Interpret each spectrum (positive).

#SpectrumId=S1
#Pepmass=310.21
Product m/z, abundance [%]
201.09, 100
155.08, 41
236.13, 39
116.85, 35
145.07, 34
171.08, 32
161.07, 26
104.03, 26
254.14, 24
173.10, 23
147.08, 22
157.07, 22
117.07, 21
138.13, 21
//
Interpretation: Ion formula probably C17H28NO4+. Observed at 2.9 min.

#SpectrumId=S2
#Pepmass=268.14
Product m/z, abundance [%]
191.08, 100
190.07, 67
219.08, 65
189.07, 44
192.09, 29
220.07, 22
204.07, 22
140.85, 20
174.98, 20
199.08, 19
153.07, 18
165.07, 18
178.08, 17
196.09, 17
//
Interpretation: [M+H]+ of C17H17NO2; probably apomorphine, CN1CCc2cccc3c2C1Cc1ccc(O)c(O)c1-3 or a near isomer. Observed at 3.0 min.

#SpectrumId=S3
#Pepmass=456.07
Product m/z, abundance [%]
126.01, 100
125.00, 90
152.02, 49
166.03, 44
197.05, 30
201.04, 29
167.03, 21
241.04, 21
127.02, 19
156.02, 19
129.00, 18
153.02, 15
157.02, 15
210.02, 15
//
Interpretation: Tentatively cefotaxime, CON=C(C(=O)NC1C(=O)N2C(C(=O)O)=C(COC(C)=O)CSC12)c1csc(=N)[nH]1 (C16H17N5O7S2, [M+H]+). Class: Lactams. Observed at 3.0 min.
Structure candidates for C16H17N5O7S2 [M+H]+, most likely first: cefotaxime, CON=C(C(=O)NC1C(=O)N2C(C(=O)O)=C(COC(C)=O)CSC12)c1csc(=N)[nH]1 56%; CON=C(C(=O)NC1C(=O)N2C(C(=O)O)=C(COC(C)=O)CSC12)c1cnc(N)s1 7%; not listed 37%

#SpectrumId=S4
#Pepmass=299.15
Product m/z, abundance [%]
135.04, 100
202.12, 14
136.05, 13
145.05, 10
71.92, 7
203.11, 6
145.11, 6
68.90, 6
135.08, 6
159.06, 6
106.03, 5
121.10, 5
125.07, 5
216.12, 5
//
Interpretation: [M+H]+ of C16H18N4O2; a weak lead is Nialamide, O=C(CCNNC(=O)c1ccncc1)NCc1ccccc1 or something close to it. A better scan would help confirm this. Observed at 3.1 min.
Structure candidates for C16H18N4O2 [M+H]+, most likely first: Nialamide, O=C(CCNNC(=O)c1ccncc1)NCc1ccccc1 31%; not listed 69%

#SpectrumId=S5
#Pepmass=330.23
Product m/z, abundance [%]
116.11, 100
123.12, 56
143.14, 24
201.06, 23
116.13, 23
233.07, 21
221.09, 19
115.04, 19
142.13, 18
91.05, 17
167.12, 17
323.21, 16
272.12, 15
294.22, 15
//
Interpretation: Ion formula probably C17H32NO5+. A better scan would help confirm this. Observed at 3.1 min.

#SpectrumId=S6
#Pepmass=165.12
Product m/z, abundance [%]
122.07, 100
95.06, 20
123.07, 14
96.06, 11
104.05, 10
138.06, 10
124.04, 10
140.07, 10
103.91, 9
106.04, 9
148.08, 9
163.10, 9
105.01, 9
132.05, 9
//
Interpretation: Tentatively Pyrimidinylpiperazine, c1cnc(N2CCNCC2)nc1 (C8H12N4, [M+H]+). Observed at 3.2 min.

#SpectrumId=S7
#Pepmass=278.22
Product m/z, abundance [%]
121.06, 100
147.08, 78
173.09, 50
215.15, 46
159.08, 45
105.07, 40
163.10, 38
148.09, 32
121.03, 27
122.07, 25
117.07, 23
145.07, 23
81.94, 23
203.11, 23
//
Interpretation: Tentatively Venlafaxine, COc1ccc(C(CN(C)C)C2(O)CCCCC2)cc1 (C17H27NO2, [M+H]+). Observed at 3.2 min.

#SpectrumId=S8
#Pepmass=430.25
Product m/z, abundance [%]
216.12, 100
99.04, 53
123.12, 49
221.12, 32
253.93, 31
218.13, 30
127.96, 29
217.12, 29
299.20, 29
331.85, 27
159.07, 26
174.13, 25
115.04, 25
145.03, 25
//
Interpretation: Ion formula probably C21H36NO8+. A better scan would help confirm this. Observed at 3.4 min.

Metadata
Instrument: maXis
Preparation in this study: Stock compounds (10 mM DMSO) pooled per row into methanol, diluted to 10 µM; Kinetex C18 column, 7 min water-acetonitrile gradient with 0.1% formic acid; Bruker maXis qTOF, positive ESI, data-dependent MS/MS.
Extract: methanol
Dose: 10 µM
Run type: standard
Data set: NIH Pharmacologically Active Library
